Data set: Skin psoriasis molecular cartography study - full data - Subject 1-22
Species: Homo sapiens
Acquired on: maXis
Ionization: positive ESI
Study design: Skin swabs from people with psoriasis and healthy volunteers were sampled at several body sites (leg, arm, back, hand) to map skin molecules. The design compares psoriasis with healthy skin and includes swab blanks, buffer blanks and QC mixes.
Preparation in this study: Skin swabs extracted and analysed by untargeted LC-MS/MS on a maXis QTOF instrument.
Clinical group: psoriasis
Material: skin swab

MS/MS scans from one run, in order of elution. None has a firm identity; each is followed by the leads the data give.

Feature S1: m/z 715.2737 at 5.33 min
(177.0537 100%)(C10H9O3+ feruloyl acylium) (327.1568 14%)(C20H23O4+)
(178.0554 13%) (203.1065 8%)(C13H15O2+)
(247.0592 6%)(C13H11O5+) (137.0606 6%)(C8H9O2+)
(163.0746 5%)(C10H11O2+) (295.1366 5%)(C12H23O8+)
(353.1051 4%) (522.2228 3%)
(133.0851 3%) (177.1159 3%)
(179.0583 3%) (189.0844 3%)
(521.2187 3%) (179.0012 2%)
(295.2309 2%) (312.0929 2%)
ID: Likely COc1cc(C=CC(=O)OCC(Cc2ccc(O)c(OC)c2)C(COC(=O)C=Cc2ccc(O)c(OC)c2)Cc2ccc(O)c(OC)c2)ccc1O (C40H42O12, [M+H]+). Likely class: Dibenzylbutane lignans. Confidence 0.70.
Ranked candidates for C40H42O12 [M+H]+: COc1cc(C=CC(=O)OCC(Cc2ccc(O)c(OC)c2)C(COC(=O)C=Cc2ccc(O)c(OC)c2)Cc2ccc(O)c(OC)c2)ccc1O (0.70) | COc1ccc(C=CC(=O)OCC(Cc2ccc(O)c(OC)c2)C(COC(=O)C=Cc2ccc(O)c(OC)c2)Cc2ccc(O)c(OC)c2)cc1O (0.04) | other (0.26)

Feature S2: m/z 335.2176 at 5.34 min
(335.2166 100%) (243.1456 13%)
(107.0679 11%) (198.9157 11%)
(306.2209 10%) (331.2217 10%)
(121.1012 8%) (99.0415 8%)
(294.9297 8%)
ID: Ion formula probably C18H32NaO4+. A better scan would help confirm this.

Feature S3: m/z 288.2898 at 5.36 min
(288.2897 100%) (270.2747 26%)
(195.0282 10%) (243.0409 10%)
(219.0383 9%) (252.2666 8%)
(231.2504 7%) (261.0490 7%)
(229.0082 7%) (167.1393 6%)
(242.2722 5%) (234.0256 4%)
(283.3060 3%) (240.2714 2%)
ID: Ion formula probably C17H38NO2+.

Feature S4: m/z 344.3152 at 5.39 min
(308.2943 100%)(C20H38NO+ loss of 2 H2O) (278.2809 28%)
(326.3036 22%)(C20H40NO2+ loss of H2O) (309.3023 22%)
(111.1200 16%) (342.1380 15%)
(275.1583 15%) (328.2374 14%)
(249.2276 13%) (112.0758 12%)(C6H10NO+)
(279.2913 11%) (341.1258 10%)
(342.2575 9%) (291.2898 9%)
(295.1837 9%) (307.1315 9%)
(302.1642 8%) (289.1391 8%)
ID: C20H42NO3+; most likely C20H41NO3 as [M+H]+. No structure assigned. Confidence 0.88.

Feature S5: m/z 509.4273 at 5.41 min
(266.2109 100%)(C16H28NO2+) (507.2967 17%)
(267.2154 17%) (232.1350 13%)
(407.1580 11%) (103.0762 10%)(C5H11O2+)
(161.1241 10%) (238.8932 10%)
(119.0831 9%) (199.0746 9%)
(178.1228 9%)(C11H16NO+) (307.1355 9%)
(455.3101 8%) (117.0903 8%)(C6H13O2+)
(425.1516 8%) (238.1431 7%)
(318.2197 7%) (260.8800 6%)
ID: Tentatively N-lauroylethanolamine, CCCCCCCCCCCC(=O)NCCO or a related isomer (C14H29NO2, [2M+Na]+). Another ion of the same compound would help confirm this. Confidence 0.51.

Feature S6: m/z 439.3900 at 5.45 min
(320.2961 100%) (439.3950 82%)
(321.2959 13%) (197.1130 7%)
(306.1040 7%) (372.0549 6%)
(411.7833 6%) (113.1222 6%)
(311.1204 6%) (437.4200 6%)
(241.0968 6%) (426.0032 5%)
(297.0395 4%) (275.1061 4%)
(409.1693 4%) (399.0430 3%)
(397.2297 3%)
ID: Ranked ion formulas (unconfirmed): C26H51N2O3+ (score 0.10, explains 27%).

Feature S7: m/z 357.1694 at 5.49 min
(237.1121 100%)(C13H17O4+) (119.0485 79%)(C8H7O+)
(120.0525 19%) (189.1688 16%)
(234.9342 14%) (323.0316 14%)
(235.9548 13%) (258.0412 13%)
(137.0568 12%) (185.0899 12%)
(337.2737 11%) (275.0592 10%)
(325.1571 10%) (91.0513 9%)
(355.1771 8%) (238.1168 7%)
(294.9691 4%)
ID: Ion formula probably C21H25O5+. Confidence 0.61.

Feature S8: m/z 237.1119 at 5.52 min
(119.0492 100%)(C8H7O+) (120.0523 25%)
(235.1831 13%) (83.0488 10%)(C5H7O+)
(86.0948 7%) (125.0347 6%)
(102.0694 4%) (213.9286 4%)
ID: Composition C13H17O4+; not identified further. A better scan would help confirm this. Confidence 0.95.

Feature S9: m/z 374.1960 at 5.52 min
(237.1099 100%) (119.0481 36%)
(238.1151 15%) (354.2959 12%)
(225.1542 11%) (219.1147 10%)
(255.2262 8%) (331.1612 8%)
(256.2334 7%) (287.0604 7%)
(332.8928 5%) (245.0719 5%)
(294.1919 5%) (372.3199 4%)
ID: Ion formula probably C21H28NO5+. Another ion of the same compound would help confirm this.

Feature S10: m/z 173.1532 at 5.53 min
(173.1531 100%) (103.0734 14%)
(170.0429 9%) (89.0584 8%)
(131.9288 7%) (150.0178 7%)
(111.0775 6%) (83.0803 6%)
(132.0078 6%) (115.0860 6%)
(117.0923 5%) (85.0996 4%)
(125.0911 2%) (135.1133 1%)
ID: C10H21O2+; most likely C10H20O2 as [M+H]+. No structure assigned.

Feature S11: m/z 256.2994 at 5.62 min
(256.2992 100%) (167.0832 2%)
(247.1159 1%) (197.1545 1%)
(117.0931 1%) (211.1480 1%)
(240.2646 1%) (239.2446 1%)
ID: Ion formula probably C17H38N+.

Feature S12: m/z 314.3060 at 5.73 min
(296.2943 100%)(C19H38NO+ loss of H2O) (297.2940 23%)
(314.3038 13%)(precursor) (168.0350 8%)
(266.2845 7%)(C18H36N+ loss of CH4O2) (298.3002 6%)
(143.1109 6%) (295.2272 5%)
(86.1059 4%) (236.2417 4%)
(256.1827 4%) (253.0435 4%)
(241.2397 4%) (256.1140 4%)
(239.1633 3%) (267.2266 3%)
(307.9179 3%) (304.2030 3%)
ID: Composition C19H40NO2+; not identified further. A better scan would help confirm this. Confidence 0.94.

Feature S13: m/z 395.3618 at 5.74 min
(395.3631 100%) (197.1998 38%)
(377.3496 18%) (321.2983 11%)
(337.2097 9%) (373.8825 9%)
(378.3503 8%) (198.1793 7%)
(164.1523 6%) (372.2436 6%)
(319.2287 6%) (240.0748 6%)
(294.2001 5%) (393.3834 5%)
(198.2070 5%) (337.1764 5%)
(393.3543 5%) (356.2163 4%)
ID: Ion formula probably C24H47N2O2+. A better scan would help confirm this.

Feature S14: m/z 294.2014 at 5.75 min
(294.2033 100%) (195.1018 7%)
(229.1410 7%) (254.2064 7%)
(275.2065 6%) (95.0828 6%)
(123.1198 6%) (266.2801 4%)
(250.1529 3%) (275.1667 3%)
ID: Ion formula probably C15H29NNaO3+. Another ion of the same compound would help confirm this.

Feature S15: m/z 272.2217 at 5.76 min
(90.0546 100%)(C3H8NO2+) (272.2209 87%)(precursor)
(91.0580 6%) (183.1739 4%)(C12H23O+ loss of C3H7NO2)
ID: Tentatively N-Dodecanoyl-N-methylglycine, CCCCCCCCCCCC(=O)N(C)CC(=O)O or a related isomer (C15H29NO3, [M+H]+). Likely class: Carboxylic acids and derivatives. Confidence 0.66.
Ranked candidates for C15H29NO3 [M+H]+: N-Dodecanoyl-N-methylglycine, CCCCCCCCCCCC(=O)N(C)CC(=O)O (0.66) | 2-(dodecanoylamino)propanoic acid, CCCCCCCCCCCC(=O)NC(C)C(=O)O (0.06) | other (0.28)

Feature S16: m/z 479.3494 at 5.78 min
(296.2947 100%)(C19H38NO+) (479.3525 83%)(precursor)
(297.2987 37%) (461.2461 15%)
(221.1680 13%)(C10H25N2OS+) (438.9700 13%)
(465.4077 12%) (454.0529 12%)
(185.0510 11%)(C8H11NO2S+•) (331.1653 11%)
(332.0681 10%) (374.1396 9%)
(431.0258 9%) (399.1304 9%)
(294.2003 9%) (225.1030 8%)
(313.1471 8%) (477.2791 8%)
ID: Tentatively CCCCCCCCCCCCCCCC(=O)NCCC[N+](C)(C)CC(O)CS(=O)(=O)[O-] or a related isomer (C24H50N2O5S, [M+H]+). A better scan would help confirm this. Confidence 0.66.
Ranked candidates for C24H50N2O5S [M+H]+: CCCCCCCCCCCCCCCC(=O)NCCC[N+](C)(C)CC(O)CS(=O)(=O)[O-] (0.66) | other (0.34)

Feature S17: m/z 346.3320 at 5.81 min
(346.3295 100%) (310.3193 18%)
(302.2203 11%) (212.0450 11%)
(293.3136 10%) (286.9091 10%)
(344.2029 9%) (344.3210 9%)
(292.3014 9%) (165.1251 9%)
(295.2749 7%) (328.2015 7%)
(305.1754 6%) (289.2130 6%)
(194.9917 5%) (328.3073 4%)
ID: Ion formula probably C20H44NO3+. A better scan would help confirm this.

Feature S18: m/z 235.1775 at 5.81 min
(235.1802 100%)(precursor) (86.0955 24%)(C5H12N+)
(125.0344 2%) (87.0987 2%)
(213.9170 2%)
ID: C14H23N2O+; most likely C14H22N2O as [M+H]+. No structure assigned. Confidence 0.81.

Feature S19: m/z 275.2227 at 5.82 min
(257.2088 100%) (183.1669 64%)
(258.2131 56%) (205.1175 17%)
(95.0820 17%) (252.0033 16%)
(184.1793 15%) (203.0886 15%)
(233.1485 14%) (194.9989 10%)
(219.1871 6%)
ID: Composition C15H31O4+; not identified further. A better scan would help confirm this. Some main peaks are unassigned, so the spectrum may be mixed.

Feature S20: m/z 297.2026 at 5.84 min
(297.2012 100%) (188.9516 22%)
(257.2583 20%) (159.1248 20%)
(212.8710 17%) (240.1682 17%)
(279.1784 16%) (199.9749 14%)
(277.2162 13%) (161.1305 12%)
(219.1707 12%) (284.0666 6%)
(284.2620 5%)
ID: Composition C15H30NaO4+; not identified further. Another ion of the same compound would help confirm this.

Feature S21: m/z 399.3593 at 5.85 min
(296.2950 100%)(C19H38NO+) (399.3585 21%)(precursor)
(297.2981 21%)
ID: Likely pendecamaine, CCCCCCCCCCCCCCCC(=O)NCCC[N+](C)(C)CC(=O)[O-] or a close isomer (C23H46N2O3, [M+H]+). Likely class: Carboxylic acids and derivatives. Confidence 0.80.
Ranked candidates for C23H46N2O3 [M+H]+: pendecamaine, CCCCCCCCCCCCCCCC(=O)NCCC[N+](C)(C)CC(=O)[O-] (0.80) | other (0.20)

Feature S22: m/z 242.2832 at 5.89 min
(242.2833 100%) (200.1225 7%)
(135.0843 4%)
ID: Ion formula probably C16H36N+. A better scan would help confirm this.

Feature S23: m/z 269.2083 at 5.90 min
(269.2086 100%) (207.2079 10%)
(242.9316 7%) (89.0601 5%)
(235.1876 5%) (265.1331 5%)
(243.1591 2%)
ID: Ion formula probably C14H30NaO3+. Another ion of the same compound would help confirm this.

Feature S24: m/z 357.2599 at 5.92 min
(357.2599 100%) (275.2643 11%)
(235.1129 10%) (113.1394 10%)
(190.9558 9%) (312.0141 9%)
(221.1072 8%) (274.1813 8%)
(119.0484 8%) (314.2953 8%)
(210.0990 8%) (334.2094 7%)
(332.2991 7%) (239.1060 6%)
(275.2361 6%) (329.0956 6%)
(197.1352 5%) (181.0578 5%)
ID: Composition C18H38NaO5+; not identified further. Another ion of the same compound would help confirm this.

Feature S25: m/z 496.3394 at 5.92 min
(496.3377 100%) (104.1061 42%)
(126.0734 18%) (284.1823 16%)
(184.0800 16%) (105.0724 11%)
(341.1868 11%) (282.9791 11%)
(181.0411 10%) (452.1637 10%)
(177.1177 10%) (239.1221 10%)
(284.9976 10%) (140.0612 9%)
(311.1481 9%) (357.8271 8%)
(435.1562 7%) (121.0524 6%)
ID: Composition C24H51NO7P+; not identified further. A better scan would help confirm this.
